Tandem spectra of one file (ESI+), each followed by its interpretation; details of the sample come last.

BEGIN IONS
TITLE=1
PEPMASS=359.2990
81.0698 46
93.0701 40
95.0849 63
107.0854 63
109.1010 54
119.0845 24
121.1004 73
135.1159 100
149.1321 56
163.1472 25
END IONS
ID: [M+H-H2O]+ of C24H40O3; best candidate, uncertain: Lithocholic acid, CC(CCC(=O)O)C1CCC2C3CCC4CC(O)CCC4(C)C3CCC12C. Class: Steroids and steroid derivatives. Eluted at 6.8 min.
Peaks: m/z 163.1472 C12H19+ | m/z 149.1321 C11H17+ | m/z 135.1159 C10H15+ | m/z 121.1004 C9H13+ | m/z 119.0845 C9H11+ | m/z 109.1010 C8H13+ | m/z 107.0854 C8H11+ | m/z 95.0849 C7H11+ | m/z 93.0701 C7H9+ | m/z 81.0698 C6H9+
Possible structures for C24H40O3 [M+H-H2O]+ (probability): Lithocholic acid, CC(CCC(=O)O)C1CCC2C3CCC4CC(O)CCC4(C)C3CCC12C, p=0.60 | CC(CCC(=O)O)C1CCC2C3CCC4CCCC(O)C4(C)C3CCC12C, p=0.04 | 7alpha-Hydroxy-5beta-cholan-24-oic Acid, CC(CCC(=O)O)C1CCC2C3C(O)CC4CCCCC4(C)C3CCC12C, p=0.03 | other, p=0.33

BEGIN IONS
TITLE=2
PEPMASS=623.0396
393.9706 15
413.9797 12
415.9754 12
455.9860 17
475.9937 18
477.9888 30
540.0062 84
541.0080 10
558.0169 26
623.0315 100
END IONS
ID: Reads as inorganic or metal-containing ion. A better scan would help confirm this. Eluted at 6.9 min.

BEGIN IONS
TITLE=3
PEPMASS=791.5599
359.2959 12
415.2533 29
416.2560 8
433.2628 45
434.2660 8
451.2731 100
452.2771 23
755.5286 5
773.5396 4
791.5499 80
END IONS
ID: Composition C48H80KO6+; not identified further. Another ion of the same compound would help confirm this. Much of the strong signal is not assigned to this ion. Eluted at 6.9 min.

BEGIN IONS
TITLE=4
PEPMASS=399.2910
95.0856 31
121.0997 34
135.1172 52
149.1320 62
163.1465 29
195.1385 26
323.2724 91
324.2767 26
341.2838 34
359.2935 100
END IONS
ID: [M+Na]+ of C24H40O3; probably Lithocholic acid, CC(CCC(=O)O)C1CCC2C3CCC4CC(O)CCC4(C)C3CCC12C or a near isomer. Class: Steroids and steroid derivatives. Eluted at 7.0 min.
Peaks: m/z 341.2838 C24H37O+ | m/z 195.1385 C12H19O2+ | m/z 149.1320 C11H17+ | m/z 135.1172 C10H15+ | m/z 95.0856 C7H11+
Possible structures for C24H40O3 [M+Na]+ (probability): Lithocholic acid, CC(CCC(=O)O)C1CCC2C3CCC4CC(O)CCC4(C)C3CCC12C, p=0.49 | CC(CCC(=O)O)C1CCC2C3CCC4CCCCC4(C)C3C(O)CC12C, p=0.10 | 7alpha-Hydroxy-5beta-cholan-24-oic Acid, CC(CCC(=O)O)C1CCC2C3C(O)CC4CCCCC4(C)C3CCC12C, p=0.09 | CC(CCC(=O)O)C1CCC2C3CC(O)C4CCCCC4(C)C3CCC12C, p=0.04 | CC(CCC(=O)O)C1CCC2C3CCC4CC(O)CCC4C3CCCC12C, p=0.04 | other, p=0.24

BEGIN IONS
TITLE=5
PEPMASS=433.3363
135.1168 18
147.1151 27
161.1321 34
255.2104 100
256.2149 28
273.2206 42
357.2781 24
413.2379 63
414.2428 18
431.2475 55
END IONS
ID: Likely formula C27H44O4 ([M+H]+, ion C27H45O4+). A better scan would help confirm this. Eluted at 7.0 min.
Peaks: m/z 357.2781 C24H37O2+ | m/z 273.2206 C19H29O+ | m/z 255.2104 C19H27+ | m/z 161.1321 C12H17+ | m/z 147.1151 C11H15+ | m/z 135.1168 C10H15+
Possible structures for C27H44O4 [M+H]+ (probability): Gitogenin, CC1CCC2(OC1)OC1CC3C4CCC5CC(O)C(O)CC5(C)C4CCC3(C)C1C2C, p=0.32 | Rockogenin, CC1CCC2(OC1)OC1CC3C4CCC5CC(O)CCC5(C)C4CC(O)C3(C)C1C2C, p=0.05 | Chlorogenin, CC1CCC2(OC1)OC1CC3C4CC(O)C5CC(O)CCC5(C)C4CCC3(C)C1C2C, p=0.04 | 5beta-spirostan-1beta,3alpha-diol, CC1CCC2(OC1)OC1CC3C4CCC5CC(O)CC(O)C5(C)C4CCC3(C)C1C2C, p=0.03 | other, p=0.56

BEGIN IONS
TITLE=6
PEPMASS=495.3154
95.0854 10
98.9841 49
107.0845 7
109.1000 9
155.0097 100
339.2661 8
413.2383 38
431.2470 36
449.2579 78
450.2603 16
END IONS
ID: Likely formula C24H47O8P ([M+H]+, ion C24H48O8P+). A better scan would help confirm this. Eluted at 7.1 min.
Peaks: m/z 413.2383 C22H38O5P+ | m/z 339.2661 C17H40O4P+ | m/z 155.0097 C3H8O5P+ | m/z 109.1000 C8H13+ | m/z 107.0845 C8H11+ | m/z 98.9841 H4O4P+ | m/z 95.0854 C7H11+

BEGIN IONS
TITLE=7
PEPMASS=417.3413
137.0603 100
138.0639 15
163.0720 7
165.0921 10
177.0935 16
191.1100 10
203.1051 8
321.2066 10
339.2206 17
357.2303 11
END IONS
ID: Best ion formula, uncertain: C27H45O3+. A better scan would help confirm this. Eluted at 7.2 min.
Peaks: m/z 203.1051 C13H15O2+ | m/z 137.0603 C8H9O2+

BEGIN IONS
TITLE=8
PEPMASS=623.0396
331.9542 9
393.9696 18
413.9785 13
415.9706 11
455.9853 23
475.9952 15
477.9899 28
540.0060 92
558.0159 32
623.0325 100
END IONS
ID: Reads as inorganic or metal-containing ion. A better scan would help confirm this. Eluted at 7.4 min.

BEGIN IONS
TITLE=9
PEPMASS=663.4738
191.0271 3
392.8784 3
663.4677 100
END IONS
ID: Best ion formula, uncertain: C33H68NaO11+. Another ion of the same compound would help confirm this. Eluted at 7.5 min.

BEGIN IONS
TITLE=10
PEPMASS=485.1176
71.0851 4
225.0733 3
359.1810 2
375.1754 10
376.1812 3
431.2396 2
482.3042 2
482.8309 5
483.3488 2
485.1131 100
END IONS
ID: Best ion formula, uncertain: C23H21F3N2NaO3S+. Another ion of the same compound would help confirm this. Eluted at 7.7 min.

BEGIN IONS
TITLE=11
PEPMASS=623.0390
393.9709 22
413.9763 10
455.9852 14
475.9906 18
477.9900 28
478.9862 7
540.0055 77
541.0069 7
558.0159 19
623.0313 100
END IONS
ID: Reads as inorganic or metal-containing ion. A better scan would help confirm this. Eluted at 7.9 min.

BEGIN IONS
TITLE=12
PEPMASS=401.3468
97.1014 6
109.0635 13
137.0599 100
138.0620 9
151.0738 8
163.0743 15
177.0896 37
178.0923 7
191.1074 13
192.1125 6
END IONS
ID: Composition C27H45O2+; not identified further. Class: Prenol lipids. A better scan would help confirm this. Eluted at 8.3 min.
Peaks: m/z 191.1074 C12H15O2+ | m/z 177.0896 C11H13O2+ | m/z 163.0743 C10H11O2+ | m/z 151.0738 C9H11O2+ | m/z 137.0599 C8H9O2+ | m/z 109.0635 C7H9O+ | m/z 97.1014 C7H13+
Possible structures for C27H44O2 [M+H]+ (probability): CC(=CCCC1(C)CCc2cc(O)cc(C)c2O1)CCCC(C)CCCC(C)C, p=0.28 | other, p=0.72

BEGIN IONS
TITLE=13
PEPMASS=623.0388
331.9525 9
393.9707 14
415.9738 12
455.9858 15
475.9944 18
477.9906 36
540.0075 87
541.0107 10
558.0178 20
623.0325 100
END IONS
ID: Reads as inorganic or metal-containing ion. A better scan would help confirm this. Eluted at 8.4 min.

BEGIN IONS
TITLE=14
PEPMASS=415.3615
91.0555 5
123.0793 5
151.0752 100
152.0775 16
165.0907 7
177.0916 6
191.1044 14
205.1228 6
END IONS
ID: Likely formula C28H46O2 ([M+H]+, ion C28H47O2+). Class: Prenol lipids. Eluted at 8.6 min.
Peaks: m/z 205.1228 C13H17O2+ | m/z 191.1044 C12H15O2+ | m/z 177.0916 C11H13O2+ | m/z 165.0907 C10H13O2+ | m/z 151.0752 C9H11O2+ | m/z 123.0793 C8H11O+ | m/z 91.0555 C7H7+
Possible structures for C28H46O2 [M+H]+ (probability): CC(C)=CCCC(C)CCCC(C)CCCC1(C)CCc2cc(O)c(C)c(C)c2O1, p=0.28 | CC(C)=CCCC(C)CCCC(C)CCCC1(C)CCc2c(C)c(O)cc(C)c2O1, p=0.13 | other, p=0.59

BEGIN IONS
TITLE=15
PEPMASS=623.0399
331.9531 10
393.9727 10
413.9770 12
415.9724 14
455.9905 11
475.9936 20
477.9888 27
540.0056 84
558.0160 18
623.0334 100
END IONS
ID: Reads as inorganic or metal-containing ion. A better scan would help confirm this. Eluted at 9.0 min.

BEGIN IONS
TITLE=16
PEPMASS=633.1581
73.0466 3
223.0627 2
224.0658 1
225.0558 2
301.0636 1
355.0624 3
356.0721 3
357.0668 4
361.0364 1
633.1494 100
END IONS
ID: Reads as siloxane background ion. A better scan would help confirm this. Eluted at 9.0 min.

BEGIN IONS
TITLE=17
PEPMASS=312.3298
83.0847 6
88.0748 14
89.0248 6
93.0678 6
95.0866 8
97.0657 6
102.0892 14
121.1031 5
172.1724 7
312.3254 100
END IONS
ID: Likely formula C20H41NO ([M+H]+, ion C20H42NO+). A better scan would help confirm this. Eluted at 9.1 min.
Peaks: m/z 312.3254 precursor | m/z 102.0892 C5H12NO+ | m/z 97.0657 C6H9O+ | m/z 95.0866 C7H11+ | m/z 93.0678 C7H9+ | m/z 88.0748 C4H10NO+ | m/z 83.0847 C6H11+
Possible structures for C20H41NO [M+H]+ (probability): Icosanamide, CCCCCCCCCCCCCCCCCCCC(N)=O, p=0.17 | amylamine-C15:0, CCCCCCCCCCCCCCC(=O)NCCCCC, p=0.03 | other, p=0.80

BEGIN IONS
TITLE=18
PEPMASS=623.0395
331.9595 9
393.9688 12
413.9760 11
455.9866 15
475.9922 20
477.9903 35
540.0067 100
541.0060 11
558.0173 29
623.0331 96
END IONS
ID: Reads as inorganic or metal-containing ion. A better scan would help confirm this. Eluted at 9.5 min.

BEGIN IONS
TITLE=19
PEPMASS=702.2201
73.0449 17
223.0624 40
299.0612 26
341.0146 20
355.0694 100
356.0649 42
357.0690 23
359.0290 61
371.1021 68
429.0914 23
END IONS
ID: Reads as siloxane background ion. Eluted at 9.5 min.

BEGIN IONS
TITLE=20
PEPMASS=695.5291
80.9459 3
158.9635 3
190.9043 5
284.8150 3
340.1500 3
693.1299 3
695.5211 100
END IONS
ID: Best ion formula, uncertain: C42H72NaO6+. A better scan would help confirm this. Eluted at 9.5 min.

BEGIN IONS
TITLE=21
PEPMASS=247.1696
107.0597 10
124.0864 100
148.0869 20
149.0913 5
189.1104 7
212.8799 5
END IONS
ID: Best ion formula, uncertain: C12H19N6+. Eluted at 9.6 min.
Peaks: m/z 189.1104 C10H13N4+ | m/z 148.0869 C8H10N3+ | m/z 124.0864 C6H10N3+ | m/z 107.0597 C6H7N2+

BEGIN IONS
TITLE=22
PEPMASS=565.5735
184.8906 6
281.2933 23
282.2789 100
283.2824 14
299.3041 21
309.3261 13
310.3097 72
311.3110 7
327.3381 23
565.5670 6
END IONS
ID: [M+H]+ of C36H72N2O2; probably N-[2-(hexadecanoylamino)ethyl]octadecanamide, CCCCCCCCCCCCCCCCCC(=O)NCCNC(=O)CCCCCCCCCCCCCCC or a near isomer. Class: Fatty Acyls. Eluted at 9.7 min.
Peaks: m/z 565.5670 precursor | m/z 327.3381 C20H43N2O+ | m/z 310.3097 C20H40NO+ | m/z 309.3261 C20H41N2+ | m/z 299.3041 C18H39N2O+ | m/z 282.2789 C18H36NO+ | m/z 281.2933 C18H37N2+
Possible structures for C36H72N2O2 [M+H]+ (probability): N-[2-(hexadecanoylamino)ethyl]octadecanamide, CCCCCCCCCCCCCCCCCC(=O)NCCNC(=O)CCCCCCCCCCCCCCC, p=0.73 | other, p=0.27

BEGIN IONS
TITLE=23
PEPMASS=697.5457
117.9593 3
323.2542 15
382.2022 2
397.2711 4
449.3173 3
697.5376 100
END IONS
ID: Likely formula C42H74O6 ([M+Na]+, ion C42H74NaO6+). Class: Steroids and steroid derivatives. A better scan would help confirm this. Eluted at 9.8 min.
Peaks: m/z 697.5376 precursor | m/z 449.3173 C25H46NaO5+ | m/z 397.2711 C24H38NaO3+
Possible structures for C42H74O6 [M+Na]+ (probability): CCCCCCC(O)CCCCCCCCCCC(=O)OC1CCC2(C)C(CCC3C2CC(O)C2(C)C(C(C)CCC(=O)O)CCC32)C1 (in silico), p=0.10 | CCCCCCC(O)CCCCCCCCCCC(=O)OC1CCC2(C)C(C1)CC(O)C1C2CCC2(C)C(C(C)CCC(=O)O)CCC12 (in silico), p=0.03 | other, p=0.87

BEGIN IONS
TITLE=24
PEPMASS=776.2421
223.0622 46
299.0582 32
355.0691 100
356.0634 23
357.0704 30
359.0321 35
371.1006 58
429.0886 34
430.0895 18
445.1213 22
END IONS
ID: Reads as siloxane background ion. Eluted at 10.0 min.

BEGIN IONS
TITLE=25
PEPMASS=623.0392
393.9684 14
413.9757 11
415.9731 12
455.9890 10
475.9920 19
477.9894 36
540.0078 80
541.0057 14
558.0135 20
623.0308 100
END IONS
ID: Reads as inorganic or metal-containing ion. A better scan would help confirm this. Eluted at 10.0 min.

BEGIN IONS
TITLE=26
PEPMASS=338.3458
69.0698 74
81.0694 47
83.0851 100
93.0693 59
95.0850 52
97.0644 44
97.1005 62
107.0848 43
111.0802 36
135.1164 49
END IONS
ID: Likely formula C22H43NO ([M+H]+, ion C22H44NO+). A better scan would help confirm this. Eluted at 10.2 min.
Peaks: m/z 135.1164 C10H15+ | m/z 111.0802 C7H11O+ | m/z 107.0848 C8H11+ | m/z 97.1005 C7H13+ | m/z 97.0644 C6H9O+ | m/z 95.0850 C7H11+ | m/z 93.0693 C7H9+ | m/z 83.0851 C6H11+ | m/z 81.0694 C6H9+ | m/z 69.0698 C5H9+

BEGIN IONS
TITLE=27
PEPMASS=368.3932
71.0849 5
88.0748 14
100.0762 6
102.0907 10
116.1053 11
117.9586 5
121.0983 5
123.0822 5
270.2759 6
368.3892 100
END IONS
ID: Best ion formula, uncertain: C24H50NO+. A better scan would help confirm this. Eluted at 10.4 min.
Peaks: m/z 368.3892 precursor | m/z 270.2759 C17H36NO+ | m/z 116.1053 C6H14NO+ | m/z 102.0907 C5H12NO+ | m/z 100.0762 C5H10NO+ | m/z 88.0748 C4H10NO+ | m/z 71.0849 C5H11+
Possible structures for C24H49NO [M+H]+ (probability): 4-icosylmorpholine, CCCCCCCCCCCCCCCCCCCCN1CCOCC1, p=0.34 | other, p=0.66

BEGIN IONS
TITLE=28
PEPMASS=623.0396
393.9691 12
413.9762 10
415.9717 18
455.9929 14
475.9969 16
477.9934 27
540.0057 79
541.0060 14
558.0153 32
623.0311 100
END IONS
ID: Reads as inorganic or metal-containing ion. A better scan would help confirm this. Eluted at 10.5 min.

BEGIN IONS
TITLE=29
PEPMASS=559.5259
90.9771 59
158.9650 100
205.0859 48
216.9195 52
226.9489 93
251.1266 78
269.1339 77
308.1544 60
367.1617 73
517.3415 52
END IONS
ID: Reads as inorganic or metal-containing ion. A better scan would help confirm this. Eluted at 11.3 min.

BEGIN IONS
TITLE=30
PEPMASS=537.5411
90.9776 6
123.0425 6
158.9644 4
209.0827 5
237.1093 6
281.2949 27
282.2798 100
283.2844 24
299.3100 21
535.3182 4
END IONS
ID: Tentatively N-[2-(hexadecanoylamino)ethyl]hexadecanamide, CCCCCCCCCCCCCCCC(=O)NCCNC(=O)CCCCCCCCCCCCCCC or a related isomer (C34H68N2O2, [M+H]+). Class: Fatty Acyls. Eluted at 11.4 min.
Peaks: m/z 282.2798 C18H36NO+ | m/z 281.2949 C18H37N2+ | m/z 123.0425 C7H7O2+
Possible structures for C34H68N2O2 [M+H]+ (probability): N-[2-(hexadecanoylamino)ethyl]hexadecanamide, CCCCCCCCCCCCCCCC(=O)NCCNC(=O)CCCCCCCCCCCCCCC, p=0.65 | other, p=0.35

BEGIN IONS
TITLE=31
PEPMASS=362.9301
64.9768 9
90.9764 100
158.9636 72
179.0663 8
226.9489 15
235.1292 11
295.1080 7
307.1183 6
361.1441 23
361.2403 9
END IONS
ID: Reads as inorganic or metal-containing ion. Eluted at 11.9 min.

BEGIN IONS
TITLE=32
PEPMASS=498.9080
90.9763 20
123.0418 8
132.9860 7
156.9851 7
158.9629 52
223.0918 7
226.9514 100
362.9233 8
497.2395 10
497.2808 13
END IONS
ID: Reads as inorganic or metal-containing ion. Eluted at 11.9 min.

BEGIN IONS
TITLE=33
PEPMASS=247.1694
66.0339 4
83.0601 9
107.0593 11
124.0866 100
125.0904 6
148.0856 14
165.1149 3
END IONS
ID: Best ion formula, uncertain: C12H19N6+. Eluted at 12.1 min.
Peaks: m/z 148.0856 C8H10N3+ | m/z 124.0866 C6H10N3+ | m/z 107.0593 C6H7N2+ | m/z 83.0601 C4H7N2+

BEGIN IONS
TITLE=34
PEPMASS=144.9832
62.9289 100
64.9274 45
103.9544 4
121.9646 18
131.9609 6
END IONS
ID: Reads as inorganic or metal-containing ion. Eluted at 12.1 min.

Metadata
Source: Homo sapiens
MS platform: maXis
Preparation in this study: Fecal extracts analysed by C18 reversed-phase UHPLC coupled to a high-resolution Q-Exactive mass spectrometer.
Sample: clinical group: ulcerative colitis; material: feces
Title: IBD Severity Part 2 Human Samples
Repository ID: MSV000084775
